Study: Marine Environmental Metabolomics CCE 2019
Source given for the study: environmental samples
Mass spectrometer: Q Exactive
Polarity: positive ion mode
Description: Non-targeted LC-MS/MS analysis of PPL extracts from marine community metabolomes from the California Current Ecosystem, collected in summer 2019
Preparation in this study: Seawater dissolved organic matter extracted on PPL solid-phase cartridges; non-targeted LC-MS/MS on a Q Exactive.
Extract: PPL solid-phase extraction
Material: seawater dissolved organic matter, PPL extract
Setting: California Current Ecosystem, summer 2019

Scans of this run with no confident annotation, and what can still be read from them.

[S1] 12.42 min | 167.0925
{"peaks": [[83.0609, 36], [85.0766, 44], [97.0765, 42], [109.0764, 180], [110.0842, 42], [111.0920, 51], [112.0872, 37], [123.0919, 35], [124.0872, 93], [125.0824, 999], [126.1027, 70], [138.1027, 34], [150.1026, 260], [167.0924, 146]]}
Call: C7H11N4O+; most likely C7H10N4O as [M+H]+. No structure assigned. Likely class: Organonitrogen compounds.
Possible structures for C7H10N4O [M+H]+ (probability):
- 9% CC(=O)Nc1nc(C)nc(C)n1 (in silico)
- 5% CC(=O)Nc1nnc(C)c(C)n1 (in silico)
- 4% N-(4-amino-2-methylpyrimidin-5-yl)acetamide, CC(=O)Nc1cnc(C)nc1N
- 82% none of these
Peaks:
- m/z 167.0924 C7H11N4O+ precursor
- m/z 125.0824 C5H9N4+
- m/z 124.0872 C6H10N3+
- m/z 111.0920 C6H11N2+
- m/z 109.0764 C6H9N2+
- m/z 97.0765 C5H9N2+
- m/z 85.0766 C4H9N2+

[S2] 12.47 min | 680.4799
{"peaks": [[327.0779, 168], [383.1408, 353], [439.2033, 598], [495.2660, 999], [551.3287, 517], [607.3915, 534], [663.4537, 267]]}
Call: Likely Tris(2,4-di-tert-butylphenyl)phosphate, CC(C)(C)c1ccc(OP(=O)(Oc2ccc(C(C)(C)C)cc2C(C)(C)C)Oc2ccc(C(C)(C)C)cc2C(C)(C)C)c(C(C)(C)C)c1 (C42H63O4P, [M+NH4]+). Likely class: Organic phosphoric acids and derivatives.
Possible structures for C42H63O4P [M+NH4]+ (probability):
- 84% Tris(2,4-di-tert-butylphenyl)phosphate, CC(C)(C)c1ccc(OP(=O)(Oc2ccc(C(C)(C)C)cc2C(C)(C)C)Oc2ccc(C(C)(C)C)cc2C(C)(C)C)c(C(C)(C)C)c1
- 16% none of these
Peaks:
- m/z 663.4537 C42H64O4P+
- m/z 607.3915 C38H56O4P+
- m/z 551.3287 C34H48O4P+
- m/z 495.2660 C30H40O4P+
- m/z 439.2033 C26H32O4P+
- m/z 383.1408 C22H24O4P+

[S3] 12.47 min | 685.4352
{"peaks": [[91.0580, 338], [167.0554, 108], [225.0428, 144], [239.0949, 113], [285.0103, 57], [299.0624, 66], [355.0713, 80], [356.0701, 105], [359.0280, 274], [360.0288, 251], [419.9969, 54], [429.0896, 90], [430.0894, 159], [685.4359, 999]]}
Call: Likely siloxane background ion. This scan alone may not settle the call.

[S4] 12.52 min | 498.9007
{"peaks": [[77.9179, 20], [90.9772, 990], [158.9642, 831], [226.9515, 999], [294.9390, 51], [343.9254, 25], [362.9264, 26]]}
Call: Probably not a sample metabolite as such: salt cluster ion, C7H3O10F6Na6+.

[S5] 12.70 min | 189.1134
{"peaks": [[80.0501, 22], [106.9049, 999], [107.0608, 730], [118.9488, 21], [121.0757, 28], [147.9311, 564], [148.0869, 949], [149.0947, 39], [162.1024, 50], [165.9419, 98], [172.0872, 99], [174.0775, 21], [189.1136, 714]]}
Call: Composition C10H13N4+; not identified further.
Peaks:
- m/z 189.1136 C10H13N4+ precursor
- m/z 172.0872 C10H10N3+
- m/z 162.1024 C9H12N3+
- m/z 148.0869 C8H10N3+
- m/z 107.0608 C6H7N2+

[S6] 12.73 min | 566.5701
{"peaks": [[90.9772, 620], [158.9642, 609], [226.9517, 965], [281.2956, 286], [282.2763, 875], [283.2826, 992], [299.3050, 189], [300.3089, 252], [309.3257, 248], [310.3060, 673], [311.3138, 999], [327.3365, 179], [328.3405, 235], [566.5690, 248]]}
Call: Composition C36H73N2O2+; not identified further. What was isolated is the M+1 isotope of that ion.

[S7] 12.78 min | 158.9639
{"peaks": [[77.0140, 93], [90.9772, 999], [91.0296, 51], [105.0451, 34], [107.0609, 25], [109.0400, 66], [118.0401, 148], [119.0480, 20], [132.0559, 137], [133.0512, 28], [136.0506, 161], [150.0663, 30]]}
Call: No formula scored well. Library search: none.

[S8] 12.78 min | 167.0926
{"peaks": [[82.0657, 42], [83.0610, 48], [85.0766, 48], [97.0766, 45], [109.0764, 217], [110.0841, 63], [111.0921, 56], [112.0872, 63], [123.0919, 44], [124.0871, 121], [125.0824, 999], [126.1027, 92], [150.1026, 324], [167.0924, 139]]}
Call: C7H11N4O+; most likely C7H10N4O as [M+H]+. No structure assigned. Likely class: Organonitrogen compounds.
Possible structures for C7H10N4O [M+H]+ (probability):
- 9% CC(=O)Nc1nc(C)nc(C)n1 (in silico)
- 5% CC(=O)Nc1nnc(C)c(C)n1 (in silico)
- 4% N-(4-amino-2-methylpyrimidin-5-yl)acetamide, CC(=O)Nc1cnc(C)nc1N
- 82% none of these
Peaks:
- m/z 167.0924 C7H11N4O+ precursor
- m/z 125.0824 C5H9N4+
- m/z 124.0871 C6H10N3+
- m/z 112.0872 C5H10N3+
- m/z 111.0921 C6H11N2+
- m/z 109.0764 C6H9N2+
- m/z 97.0766 C5H9N2+
- m/z 85.0766 C4H9N2+
- m/z 83.0610 C4H7N2+
- m/z 82.0657 C5H8N+

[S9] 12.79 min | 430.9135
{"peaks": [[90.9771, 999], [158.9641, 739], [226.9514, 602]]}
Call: Probably not a sample metabolite as such: salt cluster ion, C6H6O12Na7+.

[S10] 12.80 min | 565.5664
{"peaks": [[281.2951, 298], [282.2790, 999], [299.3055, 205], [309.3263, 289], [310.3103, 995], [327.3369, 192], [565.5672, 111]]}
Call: Composition C36H73N2O2+; not identified further.

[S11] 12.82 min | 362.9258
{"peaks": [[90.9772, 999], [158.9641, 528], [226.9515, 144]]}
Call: Probably not a sample metabolite as such: salt cluster ion, C5H5O10Na6+.

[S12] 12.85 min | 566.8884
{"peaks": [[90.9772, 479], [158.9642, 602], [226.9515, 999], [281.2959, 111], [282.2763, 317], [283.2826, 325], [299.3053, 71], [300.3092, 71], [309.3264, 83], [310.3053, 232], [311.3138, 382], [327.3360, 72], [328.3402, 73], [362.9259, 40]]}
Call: Probably not a sample metabolite as such: salt cluster ion, C8O8F12Na5+.

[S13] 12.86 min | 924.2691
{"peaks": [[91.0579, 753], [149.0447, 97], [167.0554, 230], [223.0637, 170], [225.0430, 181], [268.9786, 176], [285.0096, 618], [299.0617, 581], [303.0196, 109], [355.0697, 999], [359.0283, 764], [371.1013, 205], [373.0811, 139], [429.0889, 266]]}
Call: Likely siloxane background ion.

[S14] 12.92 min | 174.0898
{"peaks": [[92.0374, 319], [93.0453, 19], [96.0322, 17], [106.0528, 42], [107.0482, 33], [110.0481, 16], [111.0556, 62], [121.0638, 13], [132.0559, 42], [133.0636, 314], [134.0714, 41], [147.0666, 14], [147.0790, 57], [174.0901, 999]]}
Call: Neutral losses: HCN to 147.0790. By mass alone: 134.0714 C7H8N3+, 132.0559 C7H6N3+. No formula scored well. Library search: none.

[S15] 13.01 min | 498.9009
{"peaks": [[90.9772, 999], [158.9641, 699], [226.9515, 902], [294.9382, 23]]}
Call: Probably not a sample metabolite as such: salt cluster ion, C7H3O10F6Na6+.

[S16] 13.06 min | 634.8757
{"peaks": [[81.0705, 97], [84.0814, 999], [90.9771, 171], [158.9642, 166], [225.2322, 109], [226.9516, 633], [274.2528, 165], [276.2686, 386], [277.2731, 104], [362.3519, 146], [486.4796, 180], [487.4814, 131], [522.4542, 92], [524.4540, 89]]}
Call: Likely inorganic or metal-containing ion. This scan alone may not settle the call.

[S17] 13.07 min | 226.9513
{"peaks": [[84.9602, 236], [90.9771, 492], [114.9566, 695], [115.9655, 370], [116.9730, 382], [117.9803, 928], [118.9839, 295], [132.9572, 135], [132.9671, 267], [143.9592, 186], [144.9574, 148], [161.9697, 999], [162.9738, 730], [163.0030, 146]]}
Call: Likely inorganic or metal-containing ion.

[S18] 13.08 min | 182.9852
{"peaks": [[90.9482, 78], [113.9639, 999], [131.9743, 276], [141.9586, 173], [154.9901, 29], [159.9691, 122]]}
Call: Likely inorganic or metal-containing ion.

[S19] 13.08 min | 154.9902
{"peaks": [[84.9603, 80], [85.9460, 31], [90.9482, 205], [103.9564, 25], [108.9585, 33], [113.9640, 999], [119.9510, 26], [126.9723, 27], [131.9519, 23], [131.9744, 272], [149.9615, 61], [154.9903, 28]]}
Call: Likely inorganic or metal-containing ion.

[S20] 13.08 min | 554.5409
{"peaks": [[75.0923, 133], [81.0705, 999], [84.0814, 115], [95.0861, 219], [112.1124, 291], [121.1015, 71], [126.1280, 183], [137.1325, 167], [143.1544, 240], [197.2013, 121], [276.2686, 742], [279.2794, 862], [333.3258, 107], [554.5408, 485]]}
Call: Tentative composition C37H68N3+.
Peaks:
- m/z 554.5408 C37H68N3+ precursor
- m/z 279.2794 C18H35N2+
- m/z 276.2686 C19H34N+
- m/z 197.2013 C12H25N2+
- m/z 143.1544 C8H19N2+
- m/z 137.1325 C10H17+
- m/z 126.1280 C8H16N+
- m/z 121.1015 C9H13+
- m/z 112.1124 C7H14N+
- m/z 95.0861 C7H11+
- m/z 84.0814 C5H10N+
- m/z 81.0705 C6H9+
- m/z 75.0923 C3H11N2+

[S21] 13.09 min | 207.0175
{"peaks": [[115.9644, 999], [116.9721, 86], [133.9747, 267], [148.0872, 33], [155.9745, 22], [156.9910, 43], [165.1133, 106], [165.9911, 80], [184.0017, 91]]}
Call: Likely inorganic or metal-containing ion. This scan alone may not settle the call.

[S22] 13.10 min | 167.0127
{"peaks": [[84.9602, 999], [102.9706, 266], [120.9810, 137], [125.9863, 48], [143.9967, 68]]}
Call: Likely inorganic or metal-containing ion.

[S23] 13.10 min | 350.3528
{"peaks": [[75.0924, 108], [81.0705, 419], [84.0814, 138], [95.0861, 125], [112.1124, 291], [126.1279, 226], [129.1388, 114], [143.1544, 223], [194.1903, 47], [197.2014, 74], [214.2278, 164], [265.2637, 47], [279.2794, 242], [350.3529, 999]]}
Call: Tentatively CC(C)=CCCC(C)=CCCC(C)=CCNCCCNCCCCN or a related isomer (C22H43N3, [M+H]+). Likely class: Organonitrogen compounds.
Peaks:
- m/z 350.3529 C22H44N3+ precursor
- m/z 279.2794 C18H35N2+
- m/z 265.2637 C17H33N2+
- m/z 214.2278 C12H28N3+
- m/z 197.2014 C12H25N2+
- m/z 194.1903 C13H24N+
- m/z 143.1544 C8H19N2+
- m/z 129.1388 C7H17N2+
- m/z 126.1279 C8H16N+
- m/z 112.1124 C7H14N+
- m/z 95.0861 C7H11+
- m/z 84.0814 C5H10N+
- m/z 81.0705 C6H9+
- m/z 75.0924 C3H11N2+

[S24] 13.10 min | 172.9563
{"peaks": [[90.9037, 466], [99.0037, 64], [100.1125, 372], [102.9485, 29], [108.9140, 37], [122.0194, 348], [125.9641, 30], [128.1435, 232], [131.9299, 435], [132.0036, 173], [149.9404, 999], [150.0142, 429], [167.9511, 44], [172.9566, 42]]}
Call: Probably not a sample metabolite as such: iron adduct ion, FeC4H6N2Cl+.

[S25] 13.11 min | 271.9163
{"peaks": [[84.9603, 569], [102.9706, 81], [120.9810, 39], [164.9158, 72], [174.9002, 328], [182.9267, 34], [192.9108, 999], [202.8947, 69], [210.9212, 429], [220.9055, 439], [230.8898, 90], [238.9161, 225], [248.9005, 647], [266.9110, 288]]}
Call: Likely inorganic or metal-containing ion.

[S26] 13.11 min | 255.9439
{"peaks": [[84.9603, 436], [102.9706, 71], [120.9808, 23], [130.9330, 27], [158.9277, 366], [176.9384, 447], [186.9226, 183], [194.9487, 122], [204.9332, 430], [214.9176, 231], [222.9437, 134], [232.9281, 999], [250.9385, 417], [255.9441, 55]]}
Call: Likely inorganic or metal-containing ion.

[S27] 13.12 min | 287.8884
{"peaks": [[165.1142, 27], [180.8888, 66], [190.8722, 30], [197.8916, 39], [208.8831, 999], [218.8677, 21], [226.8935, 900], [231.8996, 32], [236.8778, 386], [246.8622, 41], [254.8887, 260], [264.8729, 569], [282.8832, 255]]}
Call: Likely inorganic or metal-containing ion.

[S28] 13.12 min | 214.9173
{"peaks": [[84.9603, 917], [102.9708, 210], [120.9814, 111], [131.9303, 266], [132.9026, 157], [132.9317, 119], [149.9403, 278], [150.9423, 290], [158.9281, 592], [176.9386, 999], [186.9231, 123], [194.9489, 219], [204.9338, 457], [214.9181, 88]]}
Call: Likely inorganic or metal-containing ion.

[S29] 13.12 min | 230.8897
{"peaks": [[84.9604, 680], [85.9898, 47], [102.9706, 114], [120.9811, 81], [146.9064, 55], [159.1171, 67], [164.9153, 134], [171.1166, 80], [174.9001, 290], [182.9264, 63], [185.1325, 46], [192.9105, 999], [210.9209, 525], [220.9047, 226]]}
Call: Likely inorganic or metal-containing ion.
